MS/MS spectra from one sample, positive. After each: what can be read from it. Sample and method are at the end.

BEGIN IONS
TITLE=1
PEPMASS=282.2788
55.054 244 C4H7+
56.963 39
57.069 999 C4H9+
58.065 823 C3H8N+
59.068 47
67.054 238 C5H7+
70.065 62 C4H8N+
71.085 40 C5H11+
81.070 86 C6H9+
86.095 68
91.055 56
95.084 72
119.084 45
181.917 54
END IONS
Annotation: Likely formula C18H35NO ([M+H]+, ion C18H36NO+). tR 8.2 min.

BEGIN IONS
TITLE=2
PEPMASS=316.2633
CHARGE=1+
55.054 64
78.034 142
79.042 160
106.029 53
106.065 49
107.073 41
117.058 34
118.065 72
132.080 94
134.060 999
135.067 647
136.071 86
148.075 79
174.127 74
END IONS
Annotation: Ranked ion formulas (unconfirmed): C21H34NO+ (92% of fragment height). Under C21H34NO+: fragments: 174.127 C12H16N+, 148.075 C9H10NO+, 134.060 C8H8NO+, 132.080 C9H10N+, 118.065 C8H8N+, 106.065 C7H8N+, 106.029 C6H4NO+, 78.034 C5H4N+, 55.054 C4H7+. tR 9.2 min.

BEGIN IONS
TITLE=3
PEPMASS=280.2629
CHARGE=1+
55.054 999 C4H7+
56.050 157 C3H6N+
65.039 114 C5H5+
67.054 427 C5H7+
69.070 187 C5H9+
70.065 176 C4H8N+
79.054 174 C6H7+
81.071 134 C6H9+
82.065 118 C5H8N+
94.064 150
95.085 137 C7H11+
96.081 265 C6H10N+
98.060 574 C5H8NO+
99.069 313
END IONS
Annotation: Likely formula C18H33NO ([M+H]+, ion C18H34NO+). tR 9.1 min.

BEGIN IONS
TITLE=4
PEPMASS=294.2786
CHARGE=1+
55.054 318 C4H7+
56.964 86
67.054 106 C5H7+
93.070 88 C7H9+
94.064 104 C6H8N+
96.080 553 C6H10N+
118.065 93
120.081 999 C8H10N+
121.088 621 C8H11N+•
122.094 85
134.094 96
138.092 176 C8H12NO+
139.099 109
276.268 134 C19H34N+ (loss of H2O)
END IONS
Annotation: Best ion formula, uncertain: C19H36NO+. tR 8.9 min.

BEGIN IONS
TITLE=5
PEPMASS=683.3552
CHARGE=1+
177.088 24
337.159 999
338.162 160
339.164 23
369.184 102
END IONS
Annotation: Ranked ion formulas (unconfirmed): C38H55N2O5S2+ (100% of fragment height). tR 8.9 min.

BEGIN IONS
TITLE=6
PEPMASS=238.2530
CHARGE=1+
55.054 295 C4H7+
65.039 56 C5H5+
67.040 66
67.053 111 C5H7+
68.049 544 C4H6N+
69.051 56
79.054 51 C6H7+
81.058 94
82.065 999 C5H8N+
83.073 350
84.079 63
85.083 57
94.066 51
96.080 188 C6H10N+
END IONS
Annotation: Tentatively 5-methyl-4-undecyl-3,4-dihydro-2H-pyrrole, CCCCCCCCCCCC1CCN=C1C or a related isomer (C16H31N, [M+H]+). tR 9.6 min.
Structure candidates for C16H31N [M+H]+, most likely first: 0.52 5-methyl-4-undecyl-3,4-dihydro-2H-pyrrole, CCCCCCCCCCCC1CCN=C1C; 0.03 5-dodecyl-2,3-dihydro-1H-pyrrole, CCCCCCCCCCCCC1=CCCN1; 0.45 not listed

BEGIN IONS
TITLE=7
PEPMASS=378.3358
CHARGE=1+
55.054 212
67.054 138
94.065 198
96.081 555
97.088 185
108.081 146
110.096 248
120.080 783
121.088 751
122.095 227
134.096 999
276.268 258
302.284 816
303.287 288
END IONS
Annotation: Ranked ion formulas (unconfirmed): C24H44NO2+ (80% of fragment height). The first would be C24H43NO2 as [M+H]+. Under C24H44NO2+: fragments: 302.284 C21H36N+, 276.268 C19H34N+, 134.096 C9H12N+, 120.080 C8H10N+, 110.096 C7H12N+, 108.081 C7H10N+, 96.081 C6H10N+, 94.065 C6H8N+, 67.054 C5H7+, 55.054 C4H7+. tR 9.6 min.

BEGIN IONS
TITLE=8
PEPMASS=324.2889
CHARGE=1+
55.054 317 C4H7+
56.049 114 C3H6N+
56.057 103
67.054 163 C5H7+
69.070 142 C5H9+
80.049 87 C5H6N+
82.066 88 C5H8N+
95.085 146 C7H11+
96.081 999 C6H10N+
98.095 132 C6H12N+
110.098 87
137.082 84
138.090 90 C8H12NO+
152.143 170 C10H18N+
END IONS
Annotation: Likely formula C20H37NO2 ([M+H]+, ion C20H38NO2+). tR 9.1 min.

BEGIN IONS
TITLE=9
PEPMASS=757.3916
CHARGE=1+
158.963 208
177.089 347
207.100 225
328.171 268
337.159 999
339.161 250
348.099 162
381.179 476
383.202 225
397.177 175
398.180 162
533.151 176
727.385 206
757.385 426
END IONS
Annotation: Ranked ion formulas (unconfirmed): C35H62N2NaO12S+ (79% of fragment height). tR 8.9 min.

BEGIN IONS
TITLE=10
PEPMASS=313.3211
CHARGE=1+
55.054 87 C4H7+
57.070 999 C4H9+
58.065 418 C3H8N+
59.069 27
67.054 104 C5H7+
69.070 117 C5H9+
71.085 211 C5H11+
78.034 37
81.070 73 C6H9+
85.101 81 C6H13+
86.096 105 C5H12N+
95.085 101 C7H11+
134.060 147
135.069 71
END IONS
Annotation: Likely formula C19H40N2O ([M+H]+, ion C19H41N2O+). tR 9.4 min.
Structure candidates for C19H40N2O [M+H]+, most likely first: 0.30 N-[3-(dimethylamino)propyl]tetradecanamide, CCCCCCCCCCCCCC(=O)NCCCN(C)C; 0.70 not listed

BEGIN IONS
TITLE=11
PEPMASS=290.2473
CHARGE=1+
55.054 23
78.034 108 C5H4N+
79.041 154 C5H5N+•
80.050 66 C5H6N+
93.057 29
106.029 48 C6H4NO+
106.065 54 C7H8N+
107.073 31
117.058 57
118.065 83 C8H8N+
130.064 23
132.082 48 C9H10N+
134.060 999 C8H8NO+
135.067 343 C8H9NO+•
END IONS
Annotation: Best ion formula, uncertain: C19H32NO+. tR 8.7 min.

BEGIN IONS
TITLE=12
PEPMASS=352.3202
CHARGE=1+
55.054 187 C4H7+
56.049 108
57.070 123 C4H9+
59.031 107
94.065 277
96.081 719
108.081 103
120.080 793
121.088 999
122.095 162
134.096 190
250.254 179
276.269 482 C19H34N+ (loss of C3H8O2)
277.272 175
END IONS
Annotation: Best ion formula, uncertain: C22H42NO2+. This spectrum alone may not be enough to confirm it. tR 9.1 min.

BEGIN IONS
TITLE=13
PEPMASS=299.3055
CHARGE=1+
55.054 185 C4H7+
57.070 999 C4H9+
58.065 197 C3H8N+
67.054 128 C5H7+
69.070 85 C5H9+
71.085 187 C5H11+
72.081 287 C4H10N+
79.054 29
81.070 118 C6H9+
85.101 30
95.085 78 C7H11+
END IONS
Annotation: Likely formula C18H38N2O ([M+H]+, ion C18H39N2O+). tR 9.2 min.

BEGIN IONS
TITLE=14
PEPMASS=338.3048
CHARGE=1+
55.054 187 C4H7+
82.065 224 C5H8N+
94.064 247 C6H8N+
96.081 469 C6H10N+
108.081 232 C7H10N+
109.089 163
110.096 170 C7H12N+
120.080 186 C8H10N+
122.096 167 C8H12N+
134.096 173 C9H12N+
136.075 489 C8H10NO+
137.084 999 C8H11NO+•
154.086 410 C8H12NO2+
155.094 254
END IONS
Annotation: Best ion formula, uncertain: C21H40NO2+. tR 9.6 min.

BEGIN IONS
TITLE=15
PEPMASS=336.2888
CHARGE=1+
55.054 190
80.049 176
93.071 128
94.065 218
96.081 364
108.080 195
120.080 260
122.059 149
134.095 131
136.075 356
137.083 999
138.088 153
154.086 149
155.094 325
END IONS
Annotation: Ranked ion formulas (unconfirmed): C21H38NO2+ (67% of fragment height). The first would be C21H37NO2 as [M+H]+. Under C21H38NO2+: assigned ions: 154.086 C8H12NO2+, 136.075 C8H10NO+, 120.080 C8H10N+, 108.080 C7H10N+, 96.081 C6H10N+, 94.065 C6H8N+, 93.071 C7H9+, 80.049 C5H6N+, 55.054 C4H7+. tR 8.9 min.

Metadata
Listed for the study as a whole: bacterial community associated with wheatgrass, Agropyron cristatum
Instrument: Agilent iFunnel 6550 Q-ToF LC/MS System
Study design: Time-course study of the metabolic stability of control and wheatgrass-associated mixed microbial cultures.
Material: mixed microbial culture
Data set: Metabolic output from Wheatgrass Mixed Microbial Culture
Tags: stability, MMC
